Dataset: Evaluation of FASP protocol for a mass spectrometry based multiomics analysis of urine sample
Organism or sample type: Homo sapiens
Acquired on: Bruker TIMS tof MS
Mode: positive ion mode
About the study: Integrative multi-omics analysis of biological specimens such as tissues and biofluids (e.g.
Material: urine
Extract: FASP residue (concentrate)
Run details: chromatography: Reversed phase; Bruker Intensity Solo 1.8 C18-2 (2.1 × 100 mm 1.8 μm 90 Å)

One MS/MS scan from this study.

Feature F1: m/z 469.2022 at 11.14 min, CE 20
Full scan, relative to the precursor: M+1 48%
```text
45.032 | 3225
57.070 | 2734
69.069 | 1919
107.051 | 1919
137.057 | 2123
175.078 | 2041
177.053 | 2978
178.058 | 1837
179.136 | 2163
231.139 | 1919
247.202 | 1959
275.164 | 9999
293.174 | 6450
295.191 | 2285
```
Tentative composition C21H34NaO10+.
